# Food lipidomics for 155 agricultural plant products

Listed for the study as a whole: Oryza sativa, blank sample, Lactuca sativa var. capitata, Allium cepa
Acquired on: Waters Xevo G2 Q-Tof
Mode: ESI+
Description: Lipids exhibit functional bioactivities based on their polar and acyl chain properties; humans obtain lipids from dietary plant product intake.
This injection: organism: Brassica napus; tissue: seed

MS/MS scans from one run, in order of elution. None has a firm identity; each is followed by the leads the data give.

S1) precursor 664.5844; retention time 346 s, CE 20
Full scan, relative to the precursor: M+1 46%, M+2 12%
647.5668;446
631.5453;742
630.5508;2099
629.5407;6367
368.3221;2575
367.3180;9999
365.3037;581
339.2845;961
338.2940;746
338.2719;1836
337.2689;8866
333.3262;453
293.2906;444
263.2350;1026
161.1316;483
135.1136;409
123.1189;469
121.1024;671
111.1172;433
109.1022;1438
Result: The ion is C41H78NO5+. This scan alone may not settle the call.

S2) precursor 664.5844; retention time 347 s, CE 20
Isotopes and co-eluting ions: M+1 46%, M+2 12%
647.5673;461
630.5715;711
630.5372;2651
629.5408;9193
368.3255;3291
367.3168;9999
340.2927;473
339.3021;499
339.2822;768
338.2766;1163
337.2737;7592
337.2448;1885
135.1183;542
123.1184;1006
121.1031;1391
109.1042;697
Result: The ion is C41H78NO5+. This scan alone may not settle the call.

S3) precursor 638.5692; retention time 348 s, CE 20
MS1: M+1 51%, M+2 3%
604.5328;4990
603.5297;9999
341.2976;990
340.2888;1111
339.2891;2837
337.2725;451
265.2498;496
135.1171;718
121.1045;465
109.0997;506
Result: The ion is C39H76NO5+. This scan alone may not settle the call.

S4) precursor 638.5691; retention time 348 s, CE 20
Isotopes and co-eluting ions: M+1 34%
605.5303;1376
604.5331;4831 = C38H70NO4+ (loss of CH6O)
603.5358;9999 = C39H71O4+ (loss of H2O + NH3)
341.3009;1424
339.2939;2395
339.2727;1010
310.3170;786
265.2532;407 = C18H33O+
247.2402;421
245.2152;730
177.1631;513 = C13H21+
138.1437;667
121.0994;660
109.1019;449 = C8H13+
Result: Best ion formula, uncertain: C39H76NO5+. Class: Glycerolipids. This scan alone may not settle the call.

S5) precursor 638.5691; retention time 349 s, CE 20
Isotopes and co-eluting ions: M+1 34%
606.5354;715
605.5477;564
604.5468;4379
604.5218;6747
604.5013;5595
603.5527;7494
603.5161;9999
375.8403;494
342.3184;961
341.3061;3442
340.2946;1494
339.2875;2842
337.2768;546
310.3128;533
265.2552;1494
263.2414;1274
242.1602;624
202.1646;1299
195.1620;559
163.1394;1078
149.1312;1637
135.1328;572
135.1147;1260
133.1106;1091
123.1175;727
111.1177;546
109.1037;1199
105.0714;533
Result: The ion is C39H76NO5+. This scan alone may not settle the call. Some main peaks are unassigned, so the spectrum may be mixed.

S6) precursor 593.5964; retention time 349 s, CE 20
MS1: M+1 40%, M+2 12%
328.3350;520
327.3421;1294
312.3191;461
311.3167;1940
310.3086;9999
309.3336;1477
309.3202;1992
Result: Best ion formula, uncertain: C38H77N2O2+. This scan alone may not settle the call.

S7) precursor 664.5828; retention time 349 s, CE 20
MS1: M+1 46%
647.5699;523
631.5509;1153
630.5502;4719
629.5688;4472
629.5349;9999
629.4903;491
368.3300;2646
368.3081;939
368.2036;632
367.3568;763 = C24H47O2+
367.3210;8144 = C23H43O3+
367.3064;3349
339.3040;483 = C25H39+
339.2827;815
338.2764;2741
337.2733;9994 = C21H37O3+
245.2392;649
245.2263;807 = C18H29+
176.1508;555
175.1481;713 = C13H19+
149.1304;1112
147.1196;674
137.1325;1445 = C10H17+
135.1177;1215 = C10H15+
133.0993;1225
121.1018;2195 = C9H13+
109.1021;1521 = C8H13+
107.0844;914
Result: The ion is C41H78NO5+. This scan alone may not settle the call.

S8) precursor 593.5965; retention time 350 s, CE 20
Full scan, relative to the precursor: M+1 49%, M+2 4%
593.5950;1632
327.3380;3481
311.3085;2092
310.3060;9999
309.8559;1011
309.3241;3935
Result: Best ion formula, uncertain: C38H77N2O2+. This scan alone may not settle the call.

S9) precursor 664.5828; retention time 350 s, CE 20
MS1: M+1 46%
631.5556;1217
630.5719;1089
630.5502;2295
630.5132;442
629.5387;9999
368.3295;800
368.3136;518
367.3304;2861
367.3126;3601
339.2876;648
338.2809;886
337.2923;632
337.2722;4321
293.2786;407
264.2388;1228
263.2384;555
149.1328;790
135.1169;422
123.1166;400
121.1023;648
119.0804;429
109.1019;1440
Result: The ion is C41H78NO5+.

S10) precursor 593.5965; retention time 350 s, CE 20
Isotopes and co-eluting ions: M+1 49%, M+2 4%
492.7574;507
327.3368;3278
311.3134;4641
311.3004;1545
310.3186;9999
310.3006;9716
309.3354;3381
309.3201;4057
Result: The ion is C38H77N2O2+. This scan alone may not settle the call. Some main peaks are unassigned, so the spectrum may be mixed.

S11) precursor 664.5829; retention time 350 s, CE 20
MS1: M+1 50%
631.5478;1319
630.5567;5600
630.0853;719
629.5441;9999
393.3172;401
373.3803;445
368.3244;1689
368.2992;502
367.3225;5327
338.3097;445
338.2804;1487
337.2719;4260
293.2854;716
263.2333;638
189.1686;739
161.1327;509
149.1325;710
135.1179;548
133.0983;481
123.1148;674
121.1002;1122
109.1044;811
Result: The ion is C41H78NO5+. This scan alone may not settle the call.

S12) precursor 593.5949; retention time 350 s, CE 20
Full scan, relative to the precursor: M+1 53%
593.6016;751 = C38H77N2O2+ (precursor)
327.3377;1310 = C20H43N2O+
311.3138;1006
310.3118;9999 = C20H40NO+
309.3218;986
Result: [M+H]+ of C38H76N2O2; a weak lead is CCCCCCCCCCCCCCCCCC(=O)NCCNC(=O)CCCCCCCCCCCCCCCCC or something close to it. This scan alone may not settle the call.
Candidates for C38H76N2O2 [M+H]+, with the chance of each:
CCCCCCCCCCCCCCCCCC(=O)NCCNC(=O)CCCCCCCCCCCCCCCCC: 0.61
N-(2-aminoethyl)-N-octadecanoyloctadecanamide, CCCCCCCCCCCCCCCCCC(=O)N(CCN)C(=O)CCCCCCCCCCCCCCCCC: 0.04
something else: 0.35

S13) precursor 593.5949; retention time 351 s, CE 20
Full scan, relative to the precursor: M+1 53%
327.3372;3586 = C20H43N2O+
311.3338;407
311.3150;2595
310.3113;9999 = C20H40NO+
310.2683;548
309.3273;3523 = C20H41N2+
Result: Likely CCCCCCCCCCCCCCCCCC(=O)NCCNC(=O)CCCCCCCCCCCCCCCCC or a close isomer (C38H76N2O2, [M+H]+). Class: Fatty Acyls.
Candidates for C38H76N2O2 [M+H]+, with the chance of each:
CCCCCCCCCCCCCCCCCC(=O)NCCNC(=O)CCCCCCCCCCCCCCCCC: 0.75
something else: 0.25

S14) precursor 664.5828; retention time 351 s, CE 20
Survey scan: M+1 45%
631.5600;1000
630.5519;4514
629.5510;9999 = C41H73O4+ (loss of H2O + NH3)
628.2225;418
368.3161;599 = C22H42NO3+
367.3242;1880
367.3066;1191
338.2768;471
337.2715;3047
109.1027;613
Result: Ion C41H78NO5+, likely [M+NH4]+ of C41H74O5; structure open. Class: Glycerolipids. This scan alone may not settle the call.

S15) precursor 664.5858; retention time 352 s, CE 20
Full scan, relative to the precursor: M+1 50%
631.5710;697
630.5494;5268
629.5478;9999 = C41H73O4+ (loss of H2O + NH3)
368.3190;446
367.3311;1327
367.3172;3318
339.2878;414 = C21H39O3+
338.2746;665
337.2734;2347 = C21H37O3+
135.1194;436
123.1152;520
109.1007;467 = C8H13+
Result: Ion C41H78NO5+, likely [M+NH4]+ of C41H74O5; structure open. Class: Glycerolipids. This scan alone may not settle the call.
